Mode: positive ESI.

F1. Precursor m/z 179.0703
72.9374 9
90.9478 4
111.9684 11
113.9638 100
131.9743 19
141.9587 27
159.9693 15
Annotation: Reads as inorganic or metal-containing ion. Estimated probability 0.80. RT 1.2 min.

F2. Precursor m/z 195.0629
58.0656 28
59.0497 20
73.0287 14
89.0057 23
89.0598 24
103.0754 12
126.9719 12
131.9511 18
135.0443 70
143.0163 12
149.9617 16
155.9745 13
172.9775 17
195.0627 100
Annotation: Tentative composition C8H12NaO4+. RT 1.2 min.

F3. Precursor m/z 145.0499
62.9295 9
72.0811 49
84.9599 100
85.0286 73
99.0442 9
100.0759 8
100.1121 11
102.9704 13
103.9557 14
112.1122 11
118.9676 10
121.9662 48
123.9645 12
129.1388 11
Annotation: Tentative composition C6H9O4+. Much of the strong signal is not assigned to this ion. RT 1.2 min.

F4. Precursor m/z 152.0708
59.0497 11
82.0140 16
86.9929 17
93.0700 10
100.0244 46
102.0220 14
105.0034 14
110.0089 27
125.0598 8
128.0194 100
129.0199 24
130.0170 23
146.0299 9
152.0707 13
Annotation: Ion formula C8H10NO2+; adduct and structure open. Much of the strong signal is not assigned to this ion. RT 1.3 min.

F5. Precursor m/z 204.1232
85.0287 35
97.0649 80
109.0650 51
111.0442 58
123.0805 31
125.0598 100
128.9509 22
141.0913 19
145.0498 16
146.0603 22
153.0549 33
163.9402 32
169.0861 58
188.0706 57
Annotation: Losses from the precursor: H2O + NH3 to 169.0861, C3H9N to 145.0498. Ranked ion formulas (unconfirmed): C9H18NO4+, score 0.71. Under C9H18NO4+: fragment formulas: 169.0861 C9H13O3+, 145.0498 C6H9O4+, 141.0913 C8H13O2+, 125.0598 C7H9O2+, 123.0805 C8H11O+, 111.0442 C6H7O2+, 109.0650 C7H9O+, 97.0649 C6H9O+, 85.0287 C4H5O2+. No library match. RT 1.3 min.

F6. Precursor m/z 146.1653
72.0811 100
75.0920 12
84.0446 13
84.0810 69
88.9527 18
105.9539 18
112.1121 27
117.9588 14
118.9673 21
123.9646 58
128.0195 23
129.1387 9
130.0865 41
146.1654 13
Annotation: [M+H]+ of C7H19N3; best candidate, uncertain: spermidine, NCCCCNCCCN. Much of the strong signal is not assigned to this ion. RT 1.4 min.

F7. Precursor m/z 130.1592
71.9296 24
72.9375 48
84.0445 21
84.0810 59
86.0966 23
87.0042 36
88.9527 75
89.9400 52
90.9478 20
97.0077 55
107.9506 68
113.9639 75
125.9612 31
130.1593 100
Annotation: Tentative composition C8H20N+. A better scan would help confirm this. Much of the strong signal is not assigned to this ion. RT 1.4 min.

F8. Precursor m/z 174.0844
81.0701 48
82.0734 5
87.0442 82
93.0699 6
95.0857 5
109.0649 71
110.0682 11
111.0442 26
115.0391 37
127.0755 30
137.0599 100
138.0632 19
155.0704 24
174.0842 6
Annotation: Ion formula C8H13O4+; adduct and structure open. The selected precursor is its M+1 isotope peak. Estimated probability 0.95. RT 1.4 min.

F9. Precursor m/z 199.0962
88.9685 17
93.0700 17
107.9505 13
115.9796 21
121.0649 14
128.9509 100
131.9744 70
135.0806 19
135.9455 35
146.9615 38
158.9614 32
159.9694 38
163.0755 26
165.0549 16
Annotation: Ion C10H15O4+, likely [M+H]+ of C10H14O4; structure open. Much of the strong signal is not assigned to this ion. RT 1.5 min.

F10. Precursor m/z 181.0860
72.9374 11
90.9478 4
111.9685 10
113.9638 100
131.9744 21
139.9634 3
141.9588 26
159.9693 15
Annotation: Tentative composition C10H13O3+. Much of the strong signal is not assigned to this ion. RT 1.6 min.

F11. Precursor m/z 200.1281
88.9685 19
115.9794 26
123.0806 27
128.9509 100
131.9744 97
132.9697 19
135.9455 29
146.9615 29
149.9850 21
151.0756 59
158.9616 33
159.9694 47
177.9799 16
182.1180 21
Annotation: Tentative composition C10H18NO3+. This ion alone may not settle the call. Much of the strong signal is not assigned to this ion. RT 1.7 min.

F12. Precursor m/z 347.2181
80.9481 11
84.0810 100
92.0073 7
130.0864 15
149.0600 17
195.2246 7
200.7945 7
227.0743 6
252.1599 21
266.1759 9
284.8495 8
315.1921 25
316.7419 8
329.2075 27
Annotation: [M+H]+ of C16H30N2O6; best candidate, uncertain: CC(C)(C)OC(=O)NCCCCC(NC(=O)OC(C)(C)C)C(=O)O. Estimated probability 0.56. RT 1.8 min.
Possible structures for C16H30N2O6 [M+H]+ (probability): CC(C)(C)OC(=O)NCCCCC(NC(=O)OC(C)(C)C)C(=O)O, p=56%; none of these, p=44%
Annotated peaks: 329.2075 = C16H29N2O5+ (loss of H2O); 315.1921 = C15H27N2O5+ (loss of CH4O); 266.1759 = C15H24NO3+ (loss of CH7NO3); 252.1599 = C14H22NO3+ (loss of C2H9NO3); 149.0600 = C9H9O2+ (loss of C7H22N2O4); 130.0864 = C6H12NO2+; 84.0810 = C5H10N+

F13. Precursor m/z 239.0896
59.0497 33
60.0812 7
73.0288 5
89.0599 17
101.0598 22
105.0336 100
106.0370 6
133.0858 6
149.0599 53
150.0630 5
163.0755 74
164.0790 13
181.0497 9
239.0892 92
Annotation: Small ions: 133.0858 C6H13O3+, 101.0598 C5H9O2+, 89.0599 C4H9O2+, 73.0288 C3H5O2+, 60.0812 C3H10N+, 59.0497 C3H7O+. Possible markers: 89.0599 (polyethylene glycol unit). No confident formula. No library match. RT 1.9 min.

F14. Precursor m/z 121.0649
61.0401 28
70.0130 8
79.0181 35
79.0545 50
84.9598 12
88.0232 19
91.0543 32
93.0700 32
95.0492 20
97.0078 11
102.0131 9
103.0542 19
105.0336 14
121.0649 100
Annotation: Losses from the precursor: CO to 93.0700, CH2O to 91.0543, C2H2O to 79.0545, C3H6 to 79.0181. Small ions: 103.0542 C8H7+, 95.0492 C6H7O+, 93.0700 C7H9+, 91.0543 C7H7+, 79.0545 C6H7+, 79.0181 C5H3O+. Possible markers: 91.0543 (benzyl or tropylium). No confident formula. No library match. RT 1.9 min.

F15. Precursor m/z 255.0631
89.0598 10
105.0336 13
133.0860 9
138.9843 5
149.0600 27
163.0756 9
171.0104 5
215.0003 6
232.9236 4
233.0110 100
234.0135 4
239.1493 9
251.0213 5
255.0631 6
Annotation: Ion formula C10H16KO5+; adduct and structure open. This ion alone may not settle the call. Much of the strong signal is not assigned to this ion. RT 1.9 min.

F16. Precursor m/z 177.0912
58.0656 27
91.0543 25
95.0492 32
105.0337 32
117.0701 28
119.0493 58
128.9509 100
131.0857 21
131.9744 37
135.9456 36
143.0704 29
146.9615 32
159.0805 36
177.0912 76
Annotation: Ion formula C11H13O2+; adduct and structure open. Much of the strong signal is not assigned to this ion. RT 1.9 min.

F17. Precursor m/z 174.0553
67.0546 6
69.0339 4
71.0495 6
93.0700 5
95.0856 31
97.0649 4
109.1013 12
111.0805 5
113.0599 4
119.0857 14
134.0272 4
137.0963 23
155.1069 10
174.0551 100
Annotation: Tentative composition C10H8NO2+. A better scan would help confirm this. RT 2.0 min.

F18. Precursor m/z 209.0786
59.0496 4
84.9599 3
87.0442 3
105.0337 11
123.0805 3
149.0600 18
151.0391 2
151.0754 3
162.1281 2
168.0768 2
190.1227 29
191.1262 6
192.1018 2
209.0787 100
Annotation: Ion formula C9H14NaO4+; adduct and structure open. This ion alone may not settle the call. RT 2.1 min.

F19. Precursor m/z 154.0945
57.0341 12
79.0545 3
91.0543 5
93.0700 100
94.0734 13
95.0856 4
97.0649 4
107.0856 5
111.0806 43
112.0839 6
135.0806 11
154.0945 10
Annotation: Ion formula C9H13O2+; adduct and structure open. The selected precursor is its M+1 isotope peak. Estimated probability 0.98. RT 2.1 min.

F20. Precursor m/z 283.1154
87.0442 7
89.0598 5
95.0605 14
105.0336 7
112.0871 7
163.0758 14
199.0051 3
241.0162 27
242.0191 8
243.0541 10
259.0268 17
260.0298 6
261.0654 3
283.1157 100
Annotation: Tentative composition C12H20NaO6+. A better scan would help confirm this. RT 2.1 min.

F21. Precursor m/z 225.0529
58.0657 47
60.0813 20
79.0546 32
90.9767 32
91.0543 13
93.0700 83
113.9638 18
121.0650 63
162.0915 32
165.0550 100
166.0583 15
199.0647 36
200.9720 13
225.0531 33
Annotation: Tentative composition C9H14KO4+. This ion alone may not settle the call. RT 2.1 min.

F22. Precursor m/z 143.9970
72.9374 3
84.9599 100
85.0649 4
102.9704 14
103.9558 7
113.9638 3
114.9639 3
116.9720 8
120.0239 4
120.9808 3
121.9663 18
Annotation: Reads as inorganic or metal-containing ion. Estimated probability 0.80. RT 2.1 min.

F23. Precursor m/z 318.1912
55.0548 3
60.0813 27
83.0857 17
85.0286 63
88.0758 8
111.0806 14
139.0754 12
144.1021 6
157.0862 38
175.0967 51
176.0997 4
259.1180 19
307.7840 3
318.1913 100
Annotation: A weak lead: CAR 8:1;O2, C15H27NO6, [M+H]+. Estimated probability 0.68. RT 2.1 min.
Annotated peaks: 318.1913 = C15H28NO6+ precursor; 259.1180 = C12H19O6+ (loss of C3H9N); 175.0967 = C8H15O4+ (loss of C7H13NO2); 157.0862 = C8H13O3+ (loss of C7H15NO3); 144.1021 = C7H14NO2+ (loss of C8H14O4); 139.0754 = C8H11O2+ (loss of C7H17NO4); 111.0806 = C7H11O+; 88.0758 = C4H10NO+; 85.0286 = C4H5O2+; 83.0857 = C6H11+; 60.0813 = C3H10N+; 55.0548 = C4H7+

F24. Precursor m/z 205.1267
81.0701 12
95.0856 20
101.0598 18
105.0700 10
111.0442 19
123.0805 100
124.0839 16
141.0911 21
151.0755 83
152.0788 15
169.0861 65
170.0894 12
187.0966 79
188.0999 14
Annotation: Ion C9H18NO4+, likely [M+NH4]+ of C9H14O4; structure open. The selected precursor is its M+1 isotope peak. Estimated probability 0.91. RT 2.1 min.

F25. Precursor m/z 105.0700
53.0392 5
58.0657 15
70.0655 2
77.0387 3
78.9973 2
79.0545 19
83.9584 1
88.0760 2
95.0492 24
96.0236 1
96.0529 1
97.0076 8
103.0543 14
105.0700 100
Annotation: Ion formula C8H9+; adduct and structure open. A better scan would help confirm this. RT 2.1 min.

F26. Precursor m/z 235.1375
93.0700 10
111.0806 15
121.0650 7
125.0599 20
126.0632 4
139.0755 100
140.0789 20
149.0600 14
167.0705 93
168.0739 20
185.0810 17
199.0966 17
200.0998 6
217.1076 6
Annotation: Ion C10H20NO5+, likely [M+NH4]+ of C10H16O5; structure open. The selected precursor is its M+1 isotope peak. Estimated probability 0.92. RT 2.2 min.

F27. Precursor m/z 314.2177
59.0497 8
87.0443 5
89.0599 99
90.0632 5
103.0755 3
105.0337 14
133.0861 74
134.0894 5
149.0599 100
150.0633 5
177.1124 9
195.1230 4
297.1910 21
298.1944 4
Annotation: Likely hexaethylene glycol monomethyl ether, COCCOCCOCCOCCOCCOCCO (C13H28O7, [M+NH4]+). Estimated probability 0.70. RT 2.2 min.
Possible structures for C13H28O7 [M+NH4]+ (probability): hexaethylene glycol monomethyl ether, COCCOCCOCCOCCOCCOCCO, p=70%; none of these, p=30%
Annotated peaks: 297.1910 = C13H29O7+ (loss of NH3); 149.0599 = C9H9O2+ (loss of C4H23NO5); 133.0861 = C6H13O3+ (loss of C7H19NO4); 105.0337 = C7H5O+; 89.0599 = C4H9O2+; 87.0443 = C4H7O2+; 59.0497 = C3H7O+

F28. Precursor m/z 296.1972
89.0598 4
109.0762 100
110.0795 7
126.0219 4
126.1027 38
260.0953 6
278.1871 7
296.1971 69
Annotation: Ion C15H26N3O3+, likely [M+H]+ of C15H25N3O3; structure open. Estimated probability 0.77. RT 2.2 min.
Possible structures for C15H25N3O3 [M+H]+ (probability): CCCCCCCC(=O)NC(Cc1cncn1C)C(=O)O (in silico), p=12%; none of these, p=88%
Annotated peaks: 296.1971 = C15H26N3O3+ precursor; 278.1871 = C15H24N3O2+ (loss of H2O); 126.1027 = C6H12N3+ (loss of C9H14O3); 109.0762 = C6H9N2+ (loss of C9H17NO3)

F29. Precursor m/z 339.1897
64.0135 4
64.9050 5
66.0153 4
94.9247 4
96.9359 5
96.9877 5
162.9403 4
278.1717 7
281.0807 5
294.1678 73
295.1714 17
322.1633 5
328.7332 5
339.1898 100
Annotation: Ion C15H28N2NaO5+, likely [M+Na]+ of C15H28N2O5; structure open. Estimated probability 0.87. RT 2.2 min.
Possible structures for C15H28N2O5 [M+Na]+ (probability): 9-[[(5S)-5-amino-5-carboxypentyl]amino]-9-oxononanoic acid, NC(CCCCNC(=O)CCCCCCCC(=O)O)C(=O)O, p=44%; NC(CCCNC(=O)CCCCCCCCC(=O)O)C(=O)O (in silico), p=3%; none of these, p=53%
Annotated peaks: 339.1898 = C15H28N2NaO5+ precursor; 322.1633 = C15H25NNaO5+ (loss of NH3); 294.1678 = C14H25NNaO4+ (loss of CH3NO)

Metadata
Species: Mus musculus
Acquired on: Q Exactive
Method: C18 positive mode DDA Q Exactive
Material: serum
Dataset: Maternal Infant Mouse Antibiotics
Keywords: antibiotics, milk
